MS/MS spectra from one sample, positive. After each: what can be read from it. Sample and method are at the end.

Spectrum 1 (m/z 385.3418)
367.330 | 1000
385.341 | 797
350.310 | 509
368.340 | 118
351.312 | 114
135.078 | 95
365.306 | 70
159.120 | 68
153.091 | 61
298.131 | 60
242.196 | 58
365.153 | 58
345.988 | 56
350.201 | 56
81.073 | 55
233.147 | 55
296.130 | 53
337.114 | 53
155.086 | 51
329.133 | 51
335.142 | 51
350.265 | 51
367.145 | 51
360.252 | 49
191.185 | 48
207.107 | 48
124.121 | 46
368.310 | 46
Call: Tentative composition C22H45N2O3+. Retention 316 s.
Fragment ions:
m/z 385.341 C22H45N2O3+ precursor
m/z 367.330 C22H43N2O2+
m/z 155.086 C12H11+
m/z 153.091 C9H13O2+

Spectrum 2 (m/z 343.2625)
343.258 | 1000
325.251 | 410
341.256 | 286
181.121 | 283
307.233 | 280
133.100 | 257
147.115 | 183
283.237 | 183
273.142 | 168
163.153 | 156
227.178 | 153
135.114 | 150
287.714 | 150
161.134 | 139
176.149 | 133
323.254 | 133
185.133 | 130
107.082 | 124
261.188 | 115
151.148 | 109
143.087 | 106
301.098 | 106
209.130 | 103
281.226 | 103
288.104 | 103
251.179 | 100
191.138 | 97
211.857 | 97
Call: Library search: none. No confident formula. Mass differences fit H2O to 325.251, HF to 323.254. By mass alone: 151.148 C11H19+, 133.100 C10H13+. Retention 291 s.

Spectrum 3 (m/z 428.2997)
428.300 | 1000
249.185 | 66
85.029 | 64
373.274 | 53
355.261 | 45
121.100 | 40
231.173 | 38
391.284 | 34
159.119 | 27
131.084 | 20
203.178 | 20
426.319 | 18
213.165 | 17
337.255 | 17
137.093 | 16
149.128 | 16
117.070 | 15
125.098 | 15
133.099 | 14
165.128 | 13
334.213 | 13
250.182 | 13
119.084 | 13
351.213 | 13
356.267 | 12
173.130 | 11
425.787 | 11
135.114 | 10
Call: Tentatively the lipid CAR 16:2;O2 (C23H41NO6, [M+H]+). This scan alone may not settle the call. Retention 295 s.
Fragment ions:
m/z 428.300 C23H42NO6+ precursor
m/z 351.213 C20H31O5+
m/z 337.255 C17H37O6+
m/z 334.213 C20H30O4+•
m/z 249.185 C16H25O2+
m/z 231.173 C16H23O+
m/z 203.178 C15H23+
m/z 165.128 C11H17O+
m/z 133.099 C10H13+
m/z 131.084 C10H11+
m/z 121.100 C9H13+
m/z 119.084 C9H11+
m/z 117.070 C9H9+
m/z 85.029 C4H5O2+

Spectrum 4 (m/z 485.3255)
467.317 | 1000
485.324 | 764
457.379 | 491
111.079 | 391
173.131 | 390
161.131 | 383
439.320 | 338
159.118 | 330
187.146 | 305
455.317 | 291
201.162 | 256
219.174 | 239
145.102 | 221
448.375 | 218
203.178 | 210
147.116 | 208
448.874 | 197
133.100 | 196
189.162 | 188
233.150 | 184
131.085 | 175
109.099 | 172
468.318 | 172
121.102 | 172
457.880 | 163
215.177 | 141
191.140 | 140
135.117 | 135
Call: Likely formula C30H44O5 ([M+H]+, ion C30H45O5+). Retention 284 s.
Fragment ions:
m/z 485.324 C30H45O5+ precursor
m/z 467.317 C30H43O4+
m/z 455.317 C29H43O4+
m/z 439.320 C29H43O3+
m/z 219.174 C15H23O+
m/z 215.177 C16H23+
m/z 203.178 C15H23+
m/z 201.162 C15H21+
m/z 189.162 C14H21+
m/z 187.146 C14H19+
m/z 173.131 C13H17+
m/z 161.131 C12H17+
m/z 147.116 C11H15+
m/z 135.117 C10H15+
m/z 133.100 C10H13+
m/z 131.085 C10H11+
m/z 111.079 C7H11O+

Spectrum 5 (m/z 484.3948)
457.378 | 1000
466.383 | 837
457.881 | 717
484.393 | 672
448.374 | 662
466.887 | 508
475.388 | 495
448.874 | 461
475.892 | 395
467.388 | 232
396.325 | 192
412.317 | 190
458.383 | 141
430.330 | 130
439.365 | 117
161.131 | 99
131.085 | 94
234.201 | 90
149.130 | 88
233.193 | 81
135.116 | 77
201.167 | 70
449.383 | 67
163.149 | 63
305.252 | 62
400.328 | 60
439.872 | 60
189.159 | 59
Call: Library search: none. No confident formula. Mass differences fit H2O to 466.383. By mass alone: 161.131 C12H17+, 135.116 C10H15+, 131.085 C10H11+. Retention 307 s.

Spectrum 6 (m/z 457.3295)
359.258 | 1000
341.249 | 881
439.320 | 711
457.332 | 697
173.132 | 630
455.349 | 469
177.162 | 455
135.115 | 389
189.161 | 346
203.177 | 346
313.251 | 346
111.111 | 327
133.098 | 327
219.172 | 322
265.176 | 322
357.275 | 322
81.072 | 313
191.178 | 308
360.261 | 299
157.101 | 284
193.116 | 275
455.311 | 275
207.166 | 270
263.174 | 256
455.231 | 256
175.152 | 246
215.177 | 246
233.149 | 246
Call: Tentative composition C29H45O4+. This scan alone may not settle the call. Retention 292 s.

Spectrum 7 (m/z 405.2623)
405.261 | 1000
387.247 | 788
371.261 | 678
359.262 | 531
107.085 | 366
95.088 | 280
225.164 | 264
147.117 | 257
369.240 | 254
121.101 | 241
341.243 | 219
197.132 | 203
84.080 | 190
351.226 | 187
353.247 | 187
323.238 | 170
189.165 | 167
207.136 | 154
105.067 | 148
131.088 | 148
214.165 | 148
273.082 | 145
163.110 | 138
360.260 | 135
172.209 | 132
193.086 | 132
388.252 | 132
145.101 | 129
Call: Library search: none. No confident formula. Mass differences fit 2 H2O to 369.240, 3 H2O to 351.226, CH2O2 + H2O to 341.243. By mass alone: 147.117 C11H15+, 145.101 C11H13+, 121.101 C9H13+, 107.085 C8H11+, 84.080 C5H10N+. Commonly read as 84.080 (lysine or pipecolate immonium), though other structures fit. Retention 307 s.

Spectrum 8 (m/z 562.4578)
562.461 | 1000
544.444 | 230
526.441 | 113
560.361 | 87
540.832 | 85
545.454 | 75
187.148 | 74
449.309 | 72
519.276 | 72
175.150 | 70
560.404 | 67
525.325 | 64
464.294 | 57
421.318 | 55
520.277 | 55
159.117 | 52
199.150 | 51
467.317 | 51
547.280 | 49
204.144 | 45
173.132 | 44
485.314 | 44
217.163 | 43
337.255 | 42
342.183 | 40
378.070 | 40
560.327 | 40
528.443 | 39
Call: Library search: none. No confident formula. Mass differences fit H2O to 544.444. By mass alone: 173.132 C13H17+, 159.117 C12H15+. Retention 289 s.

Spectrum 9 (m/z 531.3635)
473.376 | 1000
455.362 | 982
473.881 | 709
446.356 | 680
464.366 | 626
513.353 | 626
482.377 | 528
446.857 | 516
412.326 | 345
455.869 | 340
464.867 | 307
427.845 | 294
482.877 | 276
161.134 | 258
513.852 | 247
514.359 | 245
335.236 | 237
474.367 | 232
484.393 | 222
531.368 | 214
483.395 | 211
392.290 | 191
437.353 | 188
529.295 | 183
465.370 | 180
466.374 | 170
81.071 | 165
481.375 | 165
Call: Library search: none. No confident formula. Mass differences fit H2O to 513.353. Retention 286 s.

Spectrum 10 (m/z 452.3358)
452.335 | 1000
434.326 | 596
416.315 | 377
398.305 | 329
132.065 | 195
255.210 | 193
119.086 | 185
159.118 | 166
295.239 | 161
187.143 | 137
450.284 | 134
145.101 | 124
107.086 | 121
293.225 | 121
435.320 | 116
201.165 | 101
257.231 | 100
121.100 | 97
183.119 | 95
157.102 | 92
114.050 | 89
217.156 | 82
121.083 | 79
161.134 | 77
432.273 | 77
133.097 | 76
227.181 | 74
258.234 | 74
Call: The ion is C26H46NO5+. Retention 287 s.

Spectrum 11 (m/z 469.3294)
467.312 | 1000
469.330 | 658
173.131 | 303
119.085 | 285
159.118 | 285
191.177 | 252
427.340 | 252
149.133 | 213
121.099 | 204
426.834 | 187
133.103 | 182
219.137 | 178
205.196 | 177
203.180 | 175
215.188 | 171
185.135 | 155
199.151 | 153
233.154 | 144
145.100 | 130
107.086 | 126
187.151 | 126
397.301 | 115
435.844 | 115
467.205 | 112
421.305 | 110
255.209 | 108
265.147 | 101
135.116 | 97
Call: Tentative composition C30H45O4+. Retention 286 s.

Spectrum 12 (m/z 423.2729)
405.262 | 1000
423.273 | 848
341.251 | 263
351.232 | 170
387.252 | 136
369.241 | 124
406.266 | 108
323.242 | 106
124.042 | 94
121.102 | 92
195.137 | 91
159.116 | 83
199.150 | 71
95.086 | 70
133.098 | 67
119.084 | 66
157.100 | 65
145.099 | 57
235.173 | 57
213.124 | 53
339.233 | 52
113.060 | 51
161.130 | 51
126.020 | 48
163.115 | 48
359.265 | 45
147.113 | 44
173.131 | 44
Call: Likely formula C24H38O6 ([M+H]+, ion C24H39O6+). Retention 308 s.
Fragment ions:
m/z 423.273 C24H39O6+ precursor
m/z 405.262 C24H37O5+
m/z 387.252 C24H35O4+
m/z 369.241 C24H33O3+
m/z 351.232 C24H31O2+
m/z 323.242 C16H35O6+
m/z 195.137 C12H19O2+
m/z 173.131 C13H17+
m/z 159.116 C12H15+
m/z 157.100 C12H13+
m/z 121.102 C9H13+
m/z 119.084 C9H11+
m/z 113.060 C6H9O2+
m/z 95.086 C7H11+

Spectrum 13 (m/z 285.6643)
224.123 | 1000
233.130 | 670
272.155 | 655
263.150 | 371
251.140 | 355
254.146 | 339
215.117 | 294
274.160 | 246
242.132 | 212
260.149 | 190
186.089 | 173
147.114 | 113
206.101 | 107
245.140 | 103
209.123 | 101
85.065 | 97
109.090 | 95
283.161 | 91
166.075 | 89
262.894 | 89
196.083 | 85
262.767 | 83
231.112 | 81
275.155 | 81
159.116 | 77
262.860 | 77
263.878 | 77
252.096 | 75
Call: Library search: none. No confident formula. By mass alone: 85.065 C5H9O+. Retention 296 s.

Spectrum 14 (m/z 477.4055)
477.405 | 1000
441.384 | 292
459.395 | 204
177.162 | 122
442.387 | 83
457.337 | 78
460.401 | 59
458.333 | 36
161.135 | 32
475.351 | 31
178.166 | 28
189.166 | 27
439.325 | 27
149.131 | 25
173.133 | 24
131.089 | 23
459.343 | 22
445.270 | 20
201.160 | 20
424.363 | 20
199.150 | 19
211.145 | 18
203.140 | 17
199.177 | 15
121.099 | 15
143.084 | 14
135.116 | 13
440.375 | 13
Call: Likely formula C29H52N2O3 ([M+H]+, ion C29H53N2O3+). Retention 293 s.
Fragment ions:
m/z 477.405 C29H53N2O3+ precursor
m/z 460.401 C29H52N2O2+•
m/z 459.395 C29H51N2O2+
m/z 441.384 C29H49N2O+
m/z 203.140 C9H19N2O3+
m/z 201.160 C10H21N2O2+
m/z 177.162 C13H21+
m/z 173.133 C13H17+
m/z 149.131 C11H17+
m/z 143.084 C11H11+
m/z 135.116 C10H15+

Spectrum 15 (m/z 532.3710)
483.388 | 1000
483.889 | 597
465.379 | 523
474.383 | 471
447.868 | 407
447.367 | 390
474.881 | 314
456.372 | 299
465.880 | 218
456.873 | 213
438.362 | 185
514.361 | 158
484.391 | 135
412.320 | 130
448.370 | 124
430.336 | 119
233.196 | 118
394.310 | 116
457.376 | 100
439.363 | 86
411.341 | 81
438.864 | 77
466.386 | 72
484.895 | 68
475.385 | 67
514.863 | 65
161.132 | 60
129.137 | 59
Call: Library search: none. No confident formula. By mass alone: 161.132 C12H17+, 129.137 C7H17N2+. Retention 291 s.

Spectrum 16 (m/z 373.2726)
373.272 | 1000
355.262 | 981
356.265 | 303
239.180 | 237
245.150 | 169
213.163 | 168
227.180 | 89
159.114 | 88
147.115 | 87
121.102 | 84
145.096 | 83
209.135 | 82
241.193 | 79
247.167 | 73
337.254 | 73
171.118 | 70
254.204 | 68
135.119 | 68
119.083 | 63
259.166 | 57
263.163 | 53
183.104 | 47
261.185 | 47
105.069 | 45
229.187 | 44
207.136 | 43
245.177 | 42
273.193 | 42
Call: Tentative composition C24H37O3+. Class: Steroids and steroid derivatives. Retention 317 s.
Fragment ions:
m/z 373.272 C24H37O3+ precursor
m/z 355.262 C24H35O2+
m/z 337.254 C24H33O+
m/z 263.163 C16H23O3+
m/z 261.185 C17H25O2+
m/z 259.166 C17H23O2+
m/z 247.167 C16H23O2+
m/z 241.193 C18H25+
m/z 239.180 C18H23+
m/z 227.180 C17H23+
m/z 213.163 C16H21+
m/z 207.136 C13H19O2+
m/z 121.102 C9H13+
m/z 105.069 C8H9+

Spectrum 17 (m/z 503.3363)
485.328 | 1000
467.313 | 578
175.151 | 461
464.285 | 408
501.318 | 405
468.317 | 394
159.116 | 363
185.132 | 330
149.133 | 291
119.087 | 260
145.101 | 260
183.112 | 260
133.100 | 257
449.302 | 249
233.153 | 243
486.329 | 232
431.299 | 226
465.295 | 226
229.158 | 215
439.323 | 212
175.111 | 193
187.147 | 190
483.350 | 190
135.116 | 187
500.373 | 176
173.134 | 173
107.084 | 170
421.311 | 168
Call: The ion is C30H47O6+. Retention 290 s.

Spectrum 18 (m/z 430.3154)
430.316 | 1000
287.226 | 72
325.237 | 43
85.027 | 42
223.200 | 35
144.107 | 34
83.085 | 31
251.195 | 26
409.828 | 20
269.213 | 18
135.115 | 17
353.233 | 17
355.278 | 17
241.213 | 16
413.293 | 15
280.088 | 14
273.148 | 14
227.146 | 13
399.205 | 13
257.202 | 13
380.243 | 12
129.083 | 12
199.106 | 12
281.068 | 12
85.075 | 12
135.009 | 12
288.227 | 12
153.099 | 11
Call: Tentative composition C23H44NO6+. This scan alone may not settle the call. Retention 317 s.

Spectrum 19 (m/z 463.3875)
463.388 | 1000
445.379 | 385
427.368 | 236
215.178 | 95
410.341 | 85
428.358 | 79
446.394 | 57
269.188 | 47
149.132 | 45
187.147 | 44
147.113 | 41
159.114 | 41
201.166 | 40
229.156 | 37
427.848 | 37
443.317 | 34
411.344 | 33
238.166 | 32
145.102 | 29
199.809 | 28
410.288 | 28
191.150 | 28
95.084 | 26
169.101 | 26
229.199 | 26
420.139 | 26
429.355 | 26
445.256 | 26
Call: Tentative composition C28H51N2O3+. Class: Steroids and steroid derivatives. Retention 284 s.
Candidates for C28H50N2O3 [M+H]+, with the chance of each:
CC(CCC(=O)NCCN(C)C)C1CCC2C3CCC4CC(O)CCC4(C)C3CC(O)C12C (0.06)
CC(CCC(=O)NCCCCN)C1CCC2C3CC(O)C4CC(O)CCC4(C)C3CCC12C (in silico) (0.04)
CC(CCC(=O)NCCN(C)C)C1CCC2C3C(O)CC4CC(O)CCC4(C)C3CCC12C (0.03)
something else (0.87)
Fragment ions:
m/z 463.388 C28H51N2O3+ precursor
m/z 445.379 C28H49N2O2+
m/z 427.368 C28H47N2O+
m/z 410.341 C28H44NO+
m/z 215.178 C16H23+
m/z 187.147 C14H19+
m/z 169.101 C13H13+
m/z 149.132 C11H17+
m/z 147.113 C6H15N2O2+
m/z 95.084 C7H11+

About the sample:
Organism: Mus musculus
Instrument: maXis
Preparation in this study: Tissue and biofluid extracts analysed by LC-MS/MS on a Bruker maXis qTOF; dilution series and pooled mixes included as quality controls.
Material: feces
Dataset: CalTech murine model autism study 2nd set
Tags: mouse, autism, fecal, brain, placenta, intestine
